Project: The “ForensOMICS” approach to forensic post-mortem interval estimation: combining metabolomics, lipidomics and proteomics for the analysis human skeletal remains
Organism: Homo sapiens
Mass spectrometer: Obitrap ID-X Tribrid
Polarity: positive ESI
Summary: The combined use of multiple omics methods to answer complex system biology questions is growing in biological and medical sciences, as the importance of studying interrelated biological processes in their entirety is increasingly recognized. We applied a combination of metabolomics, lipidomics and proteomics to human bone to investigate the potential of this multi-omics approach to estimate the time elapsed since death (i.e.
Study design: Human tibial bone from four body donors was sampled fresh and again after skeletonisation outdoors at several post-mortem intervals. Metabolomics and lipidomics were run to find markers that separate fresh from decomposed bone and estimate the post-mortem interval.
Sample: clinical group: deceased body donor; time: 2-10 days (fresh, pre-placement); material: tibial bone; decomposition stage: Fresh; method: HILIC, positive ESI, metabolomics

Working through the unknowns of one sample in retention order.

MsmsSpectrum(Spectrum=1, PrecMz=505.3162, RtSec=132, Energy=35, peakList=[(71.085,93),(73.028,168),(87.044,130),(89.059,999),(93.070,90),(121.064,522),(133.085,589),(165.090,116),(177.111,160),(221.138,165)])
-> Likely multiply charged ion. Another ion of the same compound would help confirm this. (p = 0.90) The spectrum may be mixed.

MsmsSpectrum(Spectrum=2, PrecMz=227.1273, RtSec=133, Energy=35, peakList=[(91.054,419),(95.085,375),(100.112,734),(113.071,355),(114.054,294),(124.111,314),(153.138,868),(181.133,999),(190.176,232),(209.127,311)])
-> Composition C12H19O4+; not identified further. A better scan would help confirm this. Much of the strong signal is not assigned to this ion.

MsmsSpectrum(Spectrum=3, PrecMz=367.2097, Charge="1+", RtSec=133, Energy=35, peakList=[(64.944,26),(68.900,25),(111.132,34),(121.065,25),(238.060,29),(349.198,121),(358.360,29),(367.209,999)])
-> Tentative composition C20H31O6+. A better scan would help confirm this.

MsmsSpectrum(Spectrum=4, PrecMz=195.1375, Charge="1+", RtSec=133, Energy=35, peakList=[(55.054,242,"C4H7+"),(67.054,562,"C5H7+"),(79.054,431,"C6H7+"),(81.069,539,"C6H9+"),(85.065,210,"C5H9O+"),(89.059,999),(91.054,420,"C7H7+"),(93.069,415,"C7H9+"),(107.085,310,"C8H11+ loss of C4H8O2"),(136.086,336)])
-> Likely formula C12H18O2 ([M+H]+, ion C12H19O2+). (p = 0.85) The spectrum may be mixed.

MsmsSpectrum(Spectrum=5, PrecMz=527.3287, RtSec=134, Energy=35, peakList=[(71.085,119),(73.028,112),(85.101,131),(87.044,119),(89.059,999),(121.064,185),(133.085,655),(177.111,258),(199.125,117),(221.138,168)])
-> Likely multiply charged ion. Another ion of the same compound would help confirm this. (p = 0.90) The spectrum may be mixed.

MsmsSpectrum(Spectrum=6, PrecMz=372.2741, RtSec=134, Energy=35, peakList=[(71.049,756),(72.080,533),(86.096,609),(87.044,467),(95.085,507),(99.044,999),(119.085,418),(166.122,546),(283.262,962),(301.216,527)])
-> Formula candidates: C20H38NO5+ 0.72. Under C20H38NO5+: fragments: 301.216 C20H29O2+, 283.262 C18H35O2+, 166.122 C10H16NO+, 119.085 C9H11+, 99.044 C5H7O2+, 95.085 C7H11+, 87.044 C4H7O2+, 71.049 C4H7O+.

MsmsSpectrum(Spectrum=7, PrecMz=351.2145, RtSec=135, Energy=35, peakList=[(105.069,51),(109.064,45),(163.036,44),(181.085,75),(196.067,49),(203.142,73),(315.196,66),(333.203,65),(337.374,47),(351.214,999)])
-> Tentative composition C20H31O5+. A better scan would help confirm this.

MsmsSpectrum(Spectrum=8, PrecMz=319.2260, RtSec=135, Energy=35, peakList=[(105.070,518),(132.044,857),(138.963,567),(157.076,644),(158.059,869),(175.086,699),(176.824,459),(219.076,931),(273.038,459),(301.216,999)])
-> Tentative composition C20H31O3+. Much of the strong signal is not assigned to this ion.

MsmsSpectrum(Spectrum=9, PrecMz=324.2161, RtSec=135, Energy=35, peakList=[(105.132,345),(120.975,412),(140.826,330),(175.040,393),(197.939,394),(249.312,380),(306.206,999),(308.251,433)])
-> Composition C18H30NO4+; not identified further.

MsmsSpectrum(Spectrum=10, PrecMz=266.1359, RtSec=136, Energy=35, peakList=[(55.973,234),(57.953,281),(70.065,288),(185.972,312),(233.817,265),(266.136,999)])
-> Composition C12H21NNaO4+; not identified further. Another ion of the same compound would help confirm this.

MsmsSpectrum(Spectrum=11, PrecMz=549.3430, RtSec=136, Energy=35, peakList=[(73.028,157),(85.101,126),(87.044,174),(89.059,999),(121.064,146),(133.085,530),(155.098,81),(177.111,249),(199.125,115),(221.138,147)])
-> Unknown. The spectrum may be mixed.

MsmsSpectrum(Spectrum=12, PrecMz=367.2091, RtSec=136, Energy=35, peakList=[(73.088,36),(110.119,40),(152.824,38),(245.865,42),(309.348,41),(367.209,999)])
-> Tentative composition C18H32NaO6+. A better scan would help confirm this.

MsmsSpectrum(Spectrum=13, PrecMz=195.1374, RtSec=137, Energy=35, peakList=[(79.054,115,"C6H7+"),(89.059,999),(91.864,100),(100.039,158),(121.041,115),(123.849,105),(125.034,170)])
-> Likely formula C12H18O2 ([M+H]+, ion C12H19O2+). (p = 0.87).
Ranked candidates for C12H18O2 [M+H]+: 5-phenylmethoxypentan-1-ol, OCCCCCOCc1ccccc1 0.14; [(5E)-3,7-dimethylocta-1,5,7-trien-3-yl] acetate, C=CC(C)(CC=CC(=C)C)OC(C)=O 0.03; 5,5-dimethyl-4,6-dioxatricyclo[7.2.1.02,8]dodec-10-ene, CC1(C)OCC2C3C=CC(C3)C2CO1 0.03; none of these 0.80

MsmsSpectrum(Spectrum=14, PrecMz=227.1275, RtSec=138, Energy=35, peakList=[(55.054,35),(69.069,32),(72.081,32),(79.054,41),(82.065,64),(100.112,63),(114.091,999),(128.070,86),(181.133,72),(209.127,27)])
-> Tentative composition C12H19O4+. A better scan would help confirm this. Much of the strong signal is not assigned to this ion. The spectrum may be mixed.

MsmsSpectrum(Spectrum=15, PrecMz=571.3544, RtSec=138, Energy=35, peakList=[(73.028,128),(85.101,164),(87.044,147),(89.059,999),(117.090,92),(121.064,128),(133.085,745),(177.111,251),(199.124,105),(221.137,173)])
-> Not annotated. The spectrum may be mixed.

MsmsSpectrum(Spectrum=16, PrecMz=290.2470, RtSec=139, Energy=35, peakList=[(72.080,101,"C4H10N+"),(96.899,39),(122.887,38),(185.848,40),(195.967,38),(202.034,38),(203.142,118,"C14H19O+ loss of C5H13N"),(210.081,39),(219.174,999,"C15H23O+ loss of C4H9N"),(250.793,39)])
-> Likely formula C19H31NO ([M+H]+, ion C19H32NO+). A better scan would help confirm this. (p = 0.80)

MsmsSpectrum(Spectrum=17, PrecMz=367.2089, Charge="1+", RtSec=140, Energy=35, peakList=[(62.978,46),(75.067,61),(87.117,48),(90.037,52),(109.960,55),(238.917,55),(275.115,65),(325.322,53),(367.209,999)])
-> Tentative composition C18H32NaO6+. A better scan would help confirm this.

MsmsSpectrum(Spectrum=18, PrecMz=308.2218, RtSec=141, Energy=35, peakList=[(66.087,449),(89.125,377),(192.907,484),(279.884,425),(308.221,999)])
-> Composition C18H30NO3+; not identified further. A better scan would help confirm this. Much of the strong signal is not assigned to this ion.

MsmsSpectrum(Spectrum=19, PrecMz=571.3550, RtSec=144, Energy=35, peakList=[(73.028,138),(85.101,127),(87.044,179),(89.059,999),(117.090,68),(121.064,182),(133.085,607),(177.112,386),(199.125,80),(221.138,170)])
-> Not annotated. The spectrum may be mixed.

MsmsSpectrum(Spectrum=20, PrecMz=170.1172, RtSec=145, Energy=35, peakList=[(55.018,249,"C3H3O+"),(55.054,999,"C4H7+"),(57.070,211,"C4H9+"),(79.054,319,"C6H7+ loss of C3H9NO2"),(83.085,414,"C6H11+ loss of C3H5NO2"),(92.049,241,"C6H6N+ loss of C3H10O2"),(93.057,315,"C6H7N+•"),(97.101,370,"C7H13+ loss of C2H3NO2"),(125.096,215,"C8H13O+ loss of CH3NO"),(142.123,242,"C8H16NO+ loss of CO")])
-> Likely formula C9H15NO2 ([M+H]+, ion C9H16NO2+). (p = 0.70).
Ranked candidates for C9H15NO2 [M+H]+: 3-butylpiperidine-2,6-dione, CCCCC1CCC(=O)NC1=O 0.16; Piperidione, CCC1(CC)C(=O)CCNC1=O 0.04; none of these 0.80

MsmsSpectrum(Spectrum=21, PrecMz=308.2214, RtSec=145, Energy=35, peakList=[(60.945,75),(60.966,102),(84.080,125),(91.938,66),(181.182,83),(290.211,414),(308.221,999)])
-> Neutral losses: H2O to 290.211.

MsmsSpectrum(Spectrum=22, PrecMz=351.2153, Charge="1+", RtSec=147, Energy=35, peakList=[(65.958,293),(71.085,280,"C5H11+"),(91.054,235,"C7H7+"),(98.137,182),(151.111,264,"C10H15O+"),(333.205,234,"C20H29O4+ loss of H2O"),(351.213,999,"precursor")])
-> Likely formula C20H30O5 ([M+H]+, ion C20H31O5+). (p = 0.74)

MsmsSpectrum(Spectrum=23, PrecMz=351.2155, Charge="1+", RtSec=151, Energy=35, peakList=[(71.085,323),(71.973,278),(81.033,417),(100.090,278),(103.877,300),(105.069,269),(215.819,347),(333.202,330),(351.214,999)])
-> A weak lead: FA 20:5;O3, C20H30O5, [M+H]+.

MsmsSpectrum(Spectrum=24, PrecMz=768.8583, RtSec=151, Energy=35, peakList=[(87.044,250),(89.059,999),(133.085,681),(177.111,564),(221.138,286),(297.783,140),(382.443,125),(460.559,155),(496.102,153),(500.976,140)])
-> No annotation. The spectrum may be mixed.

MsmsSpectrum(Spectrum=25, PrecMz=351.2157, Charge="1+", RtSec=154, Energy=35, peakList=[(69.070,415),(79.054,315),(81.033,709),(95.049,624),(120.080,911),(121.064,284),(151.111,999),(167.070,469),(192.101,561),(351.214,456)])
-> Unknown.

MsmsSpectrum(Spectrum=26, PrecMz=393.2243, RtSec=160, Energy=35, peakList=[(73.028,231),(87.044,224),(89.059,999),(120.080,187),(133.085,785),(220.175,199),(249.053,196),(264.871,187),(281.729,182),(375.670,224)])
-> Not annotated. The spectrum may be mixed.

MsmsSpectrum(Spectrum=27, PrecMz=256.1534, RtSec=160, Energy=35, peakList=[(68.049,68,"C4H6N+"),(70.065,109,"C4H8N+"),(72.080,120,"C4H10N+"),(84.080,117,"C5H10N+"),(89.059,999,"C4H9O2+"),(98.060,91,"C5H8NO+"),(133.085,501,"C6H13O3+"),(177.111,71,"C8H17O4+ loss of C5H5N"),(196.169,82),(239.148,442)])
-> Composition C13H22NO4+; not identified further. A better scan would help confirm this. (p = 0.94) The spectrum may be mixed.

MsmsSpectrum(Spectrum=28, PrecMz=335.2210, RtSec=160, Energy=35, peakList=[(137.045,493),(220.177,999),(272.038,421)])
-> Tentative composition C20H31O4+. Much of the strong signal is not assigned to this ion. The spectrum may be mixed.

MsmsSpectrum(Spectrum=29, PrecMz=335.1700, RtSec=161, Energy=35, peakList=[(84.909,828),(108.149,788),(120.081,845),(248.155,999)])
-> Tentative composition C16H23N4O4+. A better scan would help confirm this. Much of the strong signal is not assigned to this ion.

MsmsSpectrum(Spectrum=30, PrecMz=256.1655, RtSec=161, Energy=35, peakList=[(68.049,135,"C4H6N+"),(70.065,823,"C4H8N+"),(72.080,290,"C4H10N+"),(84.080,428,"C5H10N+"),(89.059,999),(111.091,126,"C6H11N2+"),(115.086,469,"C5H11N2O+"),(133.085,635),(196.169,289),(239.148,527)])
-> Likely formula C12H21N3O3 ([M+H]+, ion C12H22N3O3+). Class: Carboxylic acids and derivatives. A better scan would help confirm this. (p = 0.90) The spectrum may be mixed.

MsmsSpectrum(Spectrum=31, PrecMz=306.2414, RtSec=162, Energy=35, peakList=[(128.143,287,"C8H18N+"),(160.865,239),(171.138,271,"C10H19O2+"),(219.174,999,"C15H23O+ loss of C4H9NO"),(288.195,389),(302.831,325)])
-> Composition C19H32NO2+; not identified further. A better scan would help confirm this. (p = 0.92)

MsmsSpectrum(Spectrum=32, PrecMz=290.2684, RtSec=163, Energy=35, peakList=[(58.075,191),(88.075,460,"C4H10NO+"),(213.233,196),(228.191,217),(242.247,468,"C15H32NO+ loss of CH4O2"),(260.786,214),(290.268,999,"precursor")])
-> Tentative composition C16H36NO3+. (p = 0.85).
Ranked candidates for C16H32O3 [M+NH4]+: 16-hydroxypalmitic acid, O=C(O)CCCCCCCCCCCCCCCO 0.21; none of these 0.79

MsmsSpectrum(Spectrum=33, PrecMz=239.1382, RtSec=163, Energy=35, peakList=[(70.065,756,"C4H8N+"),(89.059,999),(112.075,514,"C6H10NO+"),(133.085,152),(133.841,103),(140.070,368,"C7H10NO2+ loss of C5H9NO"),(144.121,91),(152.079,92),(168.215,84)])
-> Likely formula C12H18N2O3 ([M+H]+, ion C12H19N2O3+). (p = 0.73) The spectrum may be mixed.
Ranked candidates for C12H18N2O3 [M+H]+: CC(=O)N1CCCC1C(=O)N1CCCC1C=O 0.46; none of these 0.54

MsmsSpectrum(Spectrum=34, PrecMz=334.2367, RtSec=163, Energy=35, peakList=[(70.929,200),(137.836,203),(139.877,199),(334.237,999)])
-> Tentative composition C20H32NO3+.
